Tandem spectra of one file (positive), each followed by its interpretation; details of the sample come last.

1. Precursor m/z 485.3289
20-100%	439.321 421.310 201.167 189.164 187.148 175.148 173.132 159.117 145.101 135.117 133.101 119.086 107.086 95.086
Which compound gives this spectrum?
C30H45O5+; most likely C30H44O5 as [M+H]+. No structure assigned. Elutes at 4.3 min.
Assigned peaks: 95.086 = C7H11+ | 107.086 = C8H11+ | 119.086 = C9H11+ | 135.117 = C10H15+ | 145.101 = C11H13+ | 159.117 = C12H15+ | 173.132 = C13H17+ | 175.148 = C13H19+ | 187.148 = C14H19+ | 189.164 = C14H21+ | 421.310 = C29H41O2+ (loss of CH2O2 + H2O) | 439.321 = C29H43O3+ (loss of CH2O2)

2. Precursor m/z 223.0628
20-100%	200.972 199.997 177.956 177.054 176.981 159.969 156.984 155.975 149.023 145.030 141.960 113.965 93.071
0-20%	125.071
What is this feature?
Unknown. Elutes at 3.9 min.

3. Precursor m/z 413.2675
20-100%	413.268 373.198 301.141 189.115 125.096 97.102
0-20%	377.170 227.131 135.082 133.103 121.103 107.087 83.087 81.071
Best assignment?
Composition C24H38NaO4+; not identified further. This scan alone may not settle the call. Elutes at 3.9 min.

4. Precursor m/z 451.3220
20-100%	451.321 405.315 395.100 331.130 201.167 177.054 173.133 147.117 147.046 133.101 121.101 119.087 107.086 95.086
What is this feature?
Tentative composition C30H43O3+. Elutes at 4.3 min.

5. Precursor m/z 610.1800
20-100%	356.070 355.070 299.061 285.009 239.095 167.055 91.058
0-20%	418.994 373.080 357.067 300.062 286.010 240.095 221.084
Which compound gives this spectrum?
Reads as siloxane background ion. Elutes at 4.3 min.

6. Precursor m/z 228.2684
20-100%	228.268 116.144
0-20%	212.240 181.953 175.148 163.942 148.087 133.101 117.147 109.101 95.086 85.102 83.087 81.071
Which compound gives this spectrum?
Composition C15H34N+; not identified further. Class: Organonitrogen compounds. This scan alone may not settle the call. Elutes at 4.4 min.
Assigned peaks: 85.102 = C6H13+ (loss of C9H21N) | 116.144 = C7H18N+ (loss of C8H16) | 228.268 = C15H34N+ (precursor)

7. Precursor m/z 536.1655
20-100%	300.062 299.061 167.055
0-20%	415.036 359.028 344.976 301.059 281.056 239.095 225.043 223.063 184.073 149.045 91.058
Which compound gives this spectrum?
Reads as siloxane background ion. Elutes at 4.2 min.

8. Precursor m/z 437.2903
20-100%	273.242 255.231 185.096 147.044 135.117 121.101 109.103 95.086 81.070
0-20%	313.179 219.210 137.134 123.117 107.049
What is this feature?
C25H41O6+; most likely C25H40O6 as [M+H]+. No structure assigned. Elutes at 4.1 min.
Assigned peaks: 81.070 = C6H9+ | 95.086 = C7H11+ | 107.049 = C7H7O+ | 123.117 = C9H15+ | 135.117 = C10H15+ | 147.044 = C9H7O2+ | 185.096 = C13H13O+ | 219.210 = C16H27+ | 255.231 = C16H31O2+ (loss of C9H10O4) | 273.242 = C16H33O3+ (loss of C9H8O3)
Chance of each structure for C25H40O6 [M+H]+: 15% O=C(C=Cc1ccc(O)cc1)OC(CCCCCCO)CCCCCCCC(O)CO (in silico) | 85% other

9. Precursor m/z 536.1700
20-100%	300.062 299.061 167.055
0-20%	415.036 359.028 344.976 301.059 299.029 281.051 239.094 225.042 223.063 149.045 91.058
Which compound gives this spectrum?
Reads as siloxane background ion. Elutes at 4.1 min.

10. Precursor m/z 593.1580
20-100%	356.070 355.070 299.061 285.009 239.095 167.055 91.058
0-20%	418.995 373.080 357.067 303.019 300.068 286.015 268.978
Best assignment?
Reads as siloxane background ion. Elutes at 4.2 min.

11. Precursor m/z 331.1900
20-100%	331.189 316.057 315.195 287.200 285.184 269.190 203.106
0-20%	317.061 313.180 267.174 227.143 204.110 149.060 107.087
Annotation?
C20H27O4+; most likely C20H26O4 as [M+H]+. No structure assigned. Elutes at 4.0 min.
Assigned peaks: 149.060 = C9H9O2+ (loss of C11H18O2) | 203.106 = C13H15O2+ (loss of C7H12O2) | 227.143 = C16H19O+ (loss of C4H8O3) | 267.174 = C19H23O+ (loss of CH2O2 + H2O) | 269.190 = C19H25O+ (loss of CH2O3) | 285.184 = C19H25O2+ (loss of CH2O2) | 287.200 = C19H27O2+ (loss of CO2) | 313.180 = C20H25O3+ (loss of H2O) | 331.189 = C20H27O4+ (precursor)

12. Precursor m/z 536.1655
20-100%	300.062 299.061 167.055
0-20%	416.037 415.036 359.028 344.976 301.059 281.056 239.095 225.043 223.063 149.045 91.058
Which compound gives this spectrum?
Reads as siloxane background ion. Elutes at 3.9 min.

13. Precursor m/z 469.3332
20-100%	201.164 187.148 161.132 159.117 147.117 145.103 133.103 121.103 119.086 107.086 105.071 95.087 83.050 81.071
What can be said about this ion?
Composition C30H45O4+; not identified further. Elutes at 4.3 min.

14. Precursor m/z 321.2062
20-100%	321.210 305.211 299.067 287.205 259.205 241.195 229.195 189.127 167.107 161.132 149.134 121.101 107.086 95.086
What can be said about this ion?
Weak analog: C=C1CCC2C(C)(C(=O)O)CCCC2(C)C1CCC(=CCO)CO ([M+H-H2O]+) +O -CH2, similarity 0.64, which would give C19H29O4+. Candidate ion formulas, none certain: C19H29O4+ (83% of fragment height). The first would be C19H28O4 as [M+H]+. Assuming C19H29O4+: peaks explained: 259.205 C18H27O+, 241.195 C18H25+, 229.195 C17H25+, 189.127 C13H17O+, 167.107 C10H15O2+, 161.132 C12H17+, 107.086 C8H11+, 95.086 C7H11+. Elutes at 4.4 min.

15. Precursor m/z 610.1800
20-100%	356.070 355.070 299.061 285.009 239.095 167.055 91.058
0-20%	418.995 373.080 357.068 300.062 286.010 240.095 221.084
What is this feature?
Reads as siloxane background ion. Elutes at 4.2 min.

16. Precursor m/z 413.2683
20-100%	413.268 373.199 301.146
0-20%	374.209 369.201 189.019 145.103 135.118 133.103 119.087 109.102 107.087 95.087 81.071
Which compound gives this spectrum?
Tentative composition C24H38NaO4+. This scan alone may not settle the call. Elutes at 4.3 min.

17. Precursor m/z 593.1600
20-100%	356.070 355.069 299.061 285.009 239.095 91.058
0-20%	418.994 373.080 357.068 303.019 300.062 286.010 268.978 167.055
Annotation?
Reads as siloxane background ion. Elutes at 3.8 min.

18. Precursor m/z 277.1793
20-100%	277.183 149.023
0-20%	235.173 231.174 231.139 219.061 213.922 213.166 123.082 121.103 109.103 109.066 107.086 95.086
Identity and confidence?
Candidate ion formulas, none certain: C17H25O3+ (36% of fragment height). Assuming C17H25O3+: main product ions: 231.174 C16H23O+, 231.139 C15H19O2+, 149.023 C8H5O3+, 107.086 C8H11+, 95.086 C7H11+. Mass differences fit CH2O2 to 231.174. Elutes at 3.9 min.

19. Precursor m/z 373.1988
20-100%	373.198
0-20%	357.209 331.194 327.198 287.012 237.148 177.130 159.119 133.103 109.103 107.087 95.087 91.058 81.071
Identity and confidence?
Tentative composition C20H30NaO5+. Elutes at 4.3 min.

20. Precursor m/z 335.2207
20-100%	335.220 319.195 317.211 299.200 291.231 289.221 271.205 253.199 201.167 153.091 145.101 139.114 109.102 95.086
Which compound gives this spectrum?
Composition C20H31O4+; not identified further. Elutes at 4.1 min.

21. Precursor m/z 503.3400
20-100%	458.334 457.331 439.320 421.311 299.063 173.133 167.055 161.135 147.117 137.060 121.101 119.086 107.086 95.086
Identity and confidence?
Fragments with one fitting formula: 173.133 C13H17+, 147.117 C11H15+, 119.086 C9H11+, 107.086 C8H11+, 95.086 C7H11+. Elutes at 3.9 min.

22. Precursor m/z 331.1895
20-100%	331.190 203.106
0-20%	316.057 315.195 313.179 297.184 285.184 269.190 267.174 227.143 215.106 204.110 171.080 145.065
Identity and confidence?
[M+H]+ of C20H26O4; best candidate, uncertain: 15-Hydroxy-7-oxodehydroabietic acid, CC(C)(O)c1ccc2c(c1)C(=O)CC1C(C)(C(=O)O)CCCC21C. Class: Prenol lipids. Elutes at 4.0 min.
Assigned peaks: 145.065 = C10H9O+ (loss of C10H18O3) | 171.080 = C12H11O+ (loss of C8H16O3) | 203.106 = C13H15O2+ (loss of C7H12O2) | 215.106 = C14H15O2+ (loss of C6H12O2) | 227.143 = C16H19O+ (loss of C4H8O3) | 267.174 = C19H23O+ (loss of CH2O2 + H2O) | 269.190 = C19H25O+ (loss of CH2O3) | 285.184 = C19H25O2+ (loss of CH2O2) | 313.179 = C20H25O3+ (loss of H2O) | 331.190 = C20H27O4+ (precursor)
Chance of each structure for C20H26O4 [M+H]+: 61% 15-Hydroxy-7-oxodehydroabietic acid, CC(C)(O)c1ccc2c(c1)C(=O)CC1C(C)(C(=O)O)CCCC21C | 39% other

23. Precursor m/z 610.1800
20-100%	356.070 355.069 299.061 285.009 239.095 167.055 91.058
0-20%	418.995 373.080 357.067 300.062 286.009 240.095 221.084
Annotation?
Reads as siloxane background ion. Elutes at 3.9 min.

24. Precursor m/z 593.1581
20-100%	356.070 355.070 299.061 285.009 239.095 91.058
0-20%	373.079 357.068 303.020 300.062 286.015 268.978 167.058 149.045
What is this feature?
Reads as siloxane background ion. Elutes at 3.9 min.

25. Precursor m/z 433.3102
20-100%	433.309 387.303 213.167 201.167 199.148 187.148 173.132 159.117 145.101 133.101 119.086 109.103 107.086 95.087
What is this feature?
Fragments with one fitting formula: 173.132 C13H17+, 159.117 C12H15+, 145.101 C11H13+, 119.086 C9H11+, 107.086 C8H11+. Elutes at 4.0 min.

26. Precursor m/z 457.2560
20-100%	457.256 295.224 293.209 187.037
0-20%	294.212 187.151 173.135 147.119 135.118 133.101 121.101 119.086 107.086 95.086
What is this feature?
C25H38NaO6+; most likely C25H38O6 as [M+Na]+. No structure assigned. Elutes at 4.3 min.
Assigned peaks: 95.086 = C7H11+ | 107.086 = C8H11+ | 119.086 = C9H11+ | 187.037 = C9H8NaO3+ | 293.209 = C16H30NaO3+ (loss of C9H8O3) | 295.224 = C16H32NaO3+ (loss of C9H6O3) | 457.256 = C25H38NaO6+ (precursor)

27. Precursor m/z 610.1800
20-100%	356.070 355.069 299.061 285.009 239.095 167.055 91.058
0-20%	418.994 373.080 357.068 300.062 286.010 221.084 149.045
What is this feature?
Reads as siloxane background ion. Elutes at 4.0 min.

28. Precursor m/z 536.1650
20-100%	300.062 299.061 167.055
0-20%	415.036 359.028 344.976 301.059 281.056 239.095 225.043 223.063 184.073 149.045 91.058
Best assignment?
Reads as siloxane background ion. Elutes at 4.3 min.

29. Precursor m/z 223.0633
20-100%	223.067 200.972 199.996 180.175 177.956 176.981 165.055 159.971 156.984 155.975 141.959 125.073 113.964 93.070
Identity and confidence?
Fragments with one fitting formula: 93.070 C7H9+. Elutes at 4.1 min.

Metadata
Organism listed for the study: Homo sapiens
Mass spectrometer: Q Exactive
Preparation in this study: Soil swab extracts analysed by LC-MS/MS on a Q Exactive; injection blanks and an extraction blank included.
Treatment: corpse decomposition
Time: 0 days since placement
Setting: pine forest
Health: pre rupture
Material: soil beneath corpse left hip
Project: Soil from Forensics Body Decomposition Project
Tags: Corpse, Swab, Decomposition
